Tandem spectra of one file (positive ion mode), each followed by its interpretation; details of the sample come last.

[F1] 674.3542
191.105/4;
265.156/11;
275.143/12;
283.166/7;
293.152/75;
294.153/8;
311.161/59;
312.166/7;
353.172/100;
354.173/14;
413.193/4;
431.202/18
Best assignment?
Likely formula C36H48O11 ([M+NH4]+, ion C36H52NO11+). RT = 154 s.
Peak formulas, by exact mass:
191.105 C12H15O2+
275.143 C20H19O+
293.152 C20H21O2+
353.172 C22H25O4+
413.193 C24H29O6+

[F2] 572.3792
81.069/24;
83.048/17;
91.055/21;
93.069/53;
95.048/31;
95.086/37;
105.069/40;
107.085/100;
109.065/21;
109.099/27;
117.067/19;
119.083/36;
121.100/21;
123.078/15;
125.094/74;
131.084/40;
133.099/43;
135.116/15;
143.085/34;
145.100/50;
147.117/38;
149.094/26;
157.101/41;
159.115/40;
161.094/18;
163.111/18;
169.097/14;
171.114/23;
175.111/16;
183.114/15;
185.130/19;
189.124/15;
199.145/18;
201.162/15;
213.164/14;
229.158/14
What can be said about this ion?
Likely formula C30H50O9 ([M+NH4]+, ion C30H54NO9+). RT = 154 s.
Peak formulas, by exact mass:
81.069 C6H9+
83.048 C5H7O+
91.055 C7H7+
93.069 C7H9+
95.048 C6H7O+
95.086 C7H11+
105.069 C8H9+
107.085 C8H11+
109.065 C7H9O+
135.116 C10H15+
143.085 C11H11+
147.117 C11H15+
157.101 C12H13+
163.111 C11H15O+
175.111 C12H15O+
201.162 C15H21+
213.164 C16H21+
229.158 C16H21O+

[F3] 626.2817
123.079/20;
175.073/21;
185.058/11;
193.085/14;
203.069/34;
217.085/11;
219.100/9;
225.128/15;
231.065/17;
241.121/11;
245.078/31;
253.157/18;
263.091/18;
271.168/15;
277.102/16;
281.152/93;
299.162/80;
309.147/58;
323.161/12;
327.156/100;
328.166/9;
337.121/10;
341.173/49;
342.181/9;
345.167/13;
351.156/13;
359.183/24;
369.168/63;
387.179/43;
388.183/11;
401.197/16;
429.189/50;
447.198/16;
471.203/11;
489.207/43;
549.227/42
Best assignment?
Likely formula C30H40O13 ([M+NH4]+, ion C30H44NO13+). RT = 156 s.
Peak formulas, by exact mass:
123.079 C8H11O+
193.085 C11H13O3+
203.069 C12H11O3+
217.085 C13H13O3+
219.100 C13H15O3+
225.128 C16H17O+
231.065 C13H11O4+
241.121 C16H17O2+
253.157 C18H21O+
263.091 C14H15O5+
271.168 C18H23O2+
277.102 C22H13+
281.152 C19H21O2+
299.162 C19H23O3+
309.147 C20H21O3+
337.121 C24H17O2+
341.173 C21H25O4+
359.183 C21H27O5+
369.168 C22H25O5+
387.179 C22H27O6+
401.197 C23H29O6+
429.189 C24H29O7+
447.198 C24H31O8+

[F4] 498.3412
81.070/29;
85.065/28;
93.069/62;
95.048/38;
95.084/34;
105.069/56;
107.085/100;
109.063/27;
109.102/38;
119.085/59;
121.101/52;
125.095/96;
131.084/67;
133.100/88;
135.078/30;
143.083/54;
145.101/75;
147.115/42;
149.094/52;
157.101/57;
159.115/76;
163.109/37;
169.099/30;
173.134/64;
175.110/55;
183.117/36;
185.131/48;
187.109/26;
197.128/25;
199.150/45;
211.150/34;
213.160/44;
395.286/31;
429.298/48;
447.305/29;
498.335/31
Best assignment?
Composition C27H48NO7+; not identified further. RT = 157 s

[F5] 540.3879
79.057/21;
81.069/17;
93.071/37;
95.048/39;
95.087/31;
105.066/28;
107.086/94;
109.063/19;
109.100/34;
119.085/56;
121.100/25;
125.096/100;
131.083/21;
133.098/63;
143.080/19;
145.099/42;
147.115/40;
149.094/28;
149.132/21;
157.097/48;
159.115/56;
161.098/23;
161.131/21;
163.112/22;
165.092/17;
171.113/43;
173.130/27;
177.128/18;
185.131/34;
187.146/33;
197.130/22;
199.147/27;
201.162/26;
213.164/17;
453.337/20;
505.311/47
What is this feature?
Composition C30H54NO7+; not identified further. This scan alone may not settle the call. Much of the strong signal is not assigned to this ion. RT = 158 s

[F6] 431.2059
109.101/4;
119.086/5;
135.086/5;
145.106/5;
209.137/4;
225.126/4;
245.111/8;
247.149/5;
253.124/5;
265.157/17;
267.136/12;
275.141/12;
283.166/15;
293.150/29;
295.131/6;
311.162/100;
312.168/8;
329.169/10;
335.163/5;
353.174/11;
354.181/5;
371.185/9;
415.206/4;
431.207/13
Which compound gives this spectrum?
Composition C24H31O7+; not identified further. RT = 159 s

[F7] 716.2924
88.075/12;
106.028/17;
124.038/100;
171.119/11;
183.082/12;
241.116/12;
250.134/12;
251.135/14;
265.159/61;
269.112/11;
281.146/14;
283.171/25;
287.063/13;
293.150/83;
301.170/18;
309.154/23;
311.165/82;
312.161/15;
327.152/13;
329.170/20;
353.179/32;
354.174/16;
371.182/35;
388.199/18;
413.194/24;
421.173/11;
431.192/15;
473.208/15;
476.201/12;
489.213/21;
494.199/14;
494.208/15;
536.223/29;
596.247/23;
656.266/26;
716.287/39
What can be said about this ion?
Ion formula probably C36H46NO14+. RT = 161 s.
Peak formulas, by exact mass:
88.075 C4H10NO+
106.028 C6H4NO+
183.082 C13H11O+
250.134 C18H18O+•
265.159 C19H21O+
283.171 C19H23O2+
309.154 C13H25O8+
311.165 C20H23O3+
312.161 C19H22NO3+
353.179 C15H29O9+
354.174 C14H28NO9+
371.182 C29H23+
388.199 C18H30NO8+
413.194 C24H29O6+
431.192 C20H31O10+
473.208 C33H29O3+
476.201 C17H34NO14+
489.213 C26H33O9+
596.247 C32H38NO10+
656.266 C34H42NO12+ (C2H4O2 lost)
716.287 C36H46NO14+ (precursor)

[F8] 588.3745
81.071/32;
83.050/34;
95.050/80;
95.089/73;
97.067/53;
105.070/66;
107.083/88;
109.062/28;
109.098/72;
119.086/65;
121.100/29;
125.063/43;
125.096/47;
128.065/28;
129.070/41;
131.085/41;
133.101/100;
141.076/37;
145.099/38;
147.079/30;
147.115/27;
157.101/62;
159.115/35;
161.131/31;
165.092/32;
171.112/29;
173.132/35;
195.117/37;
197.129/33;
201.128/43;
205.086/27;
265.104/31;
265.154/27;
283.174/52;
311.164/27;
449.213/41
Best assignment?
Fragments with one fitting formula: 165.092 C10H13O2+, 157.101 C12H13+, 129.070 C10H9+, 119.086 C9H11+, 105.070 C8H9+, 95.050 C6H7O+, 81.071 C6H9+. No confident formula. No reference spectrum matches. RT = 161 s

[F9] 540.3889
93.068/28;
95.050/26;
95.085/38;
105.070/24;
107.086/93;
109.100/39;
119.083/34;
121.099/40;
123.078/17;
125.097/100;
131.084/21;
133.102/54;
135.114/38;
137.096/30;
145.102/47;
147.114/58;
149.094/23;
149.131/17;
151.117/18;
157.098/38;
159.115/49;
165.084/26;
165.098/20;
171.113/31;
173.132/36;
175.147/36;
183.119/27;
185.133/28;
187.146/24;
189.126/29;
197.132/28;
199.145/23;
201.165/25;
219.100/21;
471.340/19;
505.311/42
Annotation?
Likely formula C30H50O7 ([M+NH4]+, ion C30H54NO7+). RT = 162 s

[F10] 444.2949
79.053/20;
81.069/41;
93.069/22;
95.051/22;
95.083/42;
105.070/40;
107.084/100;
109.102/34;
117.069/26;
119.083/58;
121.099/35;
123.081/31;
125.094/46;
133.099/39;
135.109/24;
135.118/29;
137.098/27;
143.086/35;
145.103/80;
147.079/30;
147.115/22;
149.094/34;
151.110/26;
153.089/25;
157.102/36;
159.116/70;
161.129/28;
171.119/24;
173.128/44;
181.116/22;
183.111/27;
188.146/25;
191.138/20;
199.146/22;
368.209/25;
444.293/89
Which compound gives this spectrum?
Composition C23H42NO7+; not identified further. This scan alone may not settle the call. Much of the strong signal is not assigned to this ion. RT = 165 s

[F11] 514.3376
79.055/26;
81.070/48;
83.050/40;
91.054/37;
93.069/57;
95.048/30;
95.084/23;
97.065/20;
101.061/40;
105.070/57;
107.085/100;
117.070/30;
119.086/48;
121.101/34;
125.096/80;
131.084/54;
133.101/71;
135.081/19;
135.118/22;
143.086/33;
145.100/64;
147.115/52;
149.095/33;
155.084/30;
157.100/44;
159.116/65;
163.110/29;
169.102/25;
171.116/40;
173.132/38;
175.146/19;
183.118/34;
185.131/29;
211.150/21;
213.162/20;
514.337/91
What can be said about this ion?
Likely formula C27H44O8 ([M+NH4]+, ion C27H48NO8+). RT = 170 s.
Peak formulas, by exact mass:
79.055 C6H7+
81.070 C6H9+
83.050 C5H7O+
91.054 C7H7+
93.069 C7H9+
95.048 C6H7O+
95.084 C7H11+
97.065 C6H9O+
105.070 C8H9+
107.085 C8H11+
117.070 C9H9+
119.086 C9H11+
121.101 C9H13+
125.096 C8H13O+
133.101 C10H13+
135.081 C9H11O+
135.118 C10H15+
143.086 C11H11+
145.100 C11H13+
149.095 C10H13O+
155.084 C12H11+
159.116 C12H15+
169.102 C13H13+
171.116 C13H15+
173.132 C13H17+
183.118 C14H15+
185.131 C14H17+
213.162 C16H21+
514.337 C27H48NO8+ (precursor)

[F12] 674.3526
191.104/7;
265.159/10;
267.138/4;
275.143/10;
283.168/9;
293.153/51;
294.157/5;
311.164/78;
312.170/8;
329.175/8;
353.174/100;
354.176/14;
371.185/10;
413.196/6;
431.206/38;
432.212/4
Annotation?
Likely formula C36H48O11 ([M+NH4]+, ion C36H52NO11+). RT = 170 s.
Peak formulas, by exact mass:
265.159 C19H21O+
267.138 C18H19O2+
275.143 C20H19O+
283.168 C19H23O2+
293.153 C20H21O2+
311.164 C20H23O3+
329.175 C20H25O4+
353.174 C22H25O4+
371.185 C22H27O5+
413.196 C24H29O6+
431.206 C24H31O7+

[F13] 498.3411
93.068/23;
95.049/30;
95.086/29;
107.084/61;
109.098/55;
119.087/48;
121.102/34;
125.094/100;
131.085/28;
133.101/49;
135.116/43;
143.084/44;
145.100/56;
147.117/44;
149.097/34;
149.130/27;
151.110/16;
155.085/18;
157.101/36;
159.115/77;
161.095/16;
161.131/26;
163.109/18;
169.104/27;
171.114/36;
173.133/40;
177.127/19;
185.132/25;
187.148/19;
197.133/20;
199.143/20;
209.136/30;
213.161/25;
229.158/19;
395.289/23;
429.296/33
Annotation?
Composition C27H48NO7+; not identified further. RT = 172 s

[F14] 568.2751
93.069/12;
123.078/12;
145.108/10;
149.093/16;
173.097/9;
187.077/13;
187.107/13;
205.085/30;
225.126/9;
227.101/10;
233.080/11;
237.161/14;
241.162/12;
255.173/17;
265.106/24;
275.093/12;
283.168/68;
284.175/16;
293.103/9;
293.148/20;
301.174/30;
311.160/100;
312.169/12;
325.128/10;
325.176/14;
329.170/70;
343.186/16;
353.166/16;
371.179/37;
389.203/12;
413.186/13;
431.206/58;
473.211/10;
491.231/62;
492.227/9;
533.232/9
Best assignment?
Composition C28H42NO11+; not identified further. RT = 172 s.
Peak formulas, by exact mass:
93.069 C7H9+
173.097 C12H13O+
205.085 C12H13O3+
225.126 C16H17O+
233.080 C13H13O4+
255.173 C18H23O+
265.106 C14H17O5+
275.093 C15H15O5+
283.168 C19H23O2+
284.175 C19H24O2+•
293.103 C15H17O6+
325.128 C16H21O7+
389.203 C15H33O11+
431.206 C24H31O7+
491.231 C26H35O9+ (C2H7NO2 lost)

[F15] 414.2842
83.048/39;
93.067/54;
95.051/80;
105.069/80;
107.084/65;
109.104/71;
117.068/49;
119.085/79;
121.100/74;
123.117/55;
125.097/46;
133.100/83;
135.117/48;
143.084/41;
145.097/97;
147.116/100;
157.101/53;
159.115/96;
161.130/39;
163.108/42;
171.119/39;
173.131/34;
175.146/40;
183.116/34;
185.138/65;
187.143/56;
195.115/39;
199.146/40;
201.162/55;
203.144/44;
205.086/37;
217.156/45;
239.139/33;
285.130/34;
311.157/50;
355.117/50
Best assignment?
Ion formula probably C22H40NO6+. Much of the strong signal is not assigned to this ion. RT = 173 s

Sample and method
Source: Euphorbia cyparissias
Mass spectrometer: Maxis II q-TOF
Preparation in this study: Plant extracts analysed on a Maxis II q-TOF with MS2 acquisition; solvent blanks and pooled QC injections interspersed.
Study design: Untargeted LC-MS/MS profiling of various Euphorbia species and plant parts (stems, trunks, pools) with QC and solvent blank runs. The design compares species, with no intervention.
Title: Various plant parts
Tags: Euphorbia, LC-MS
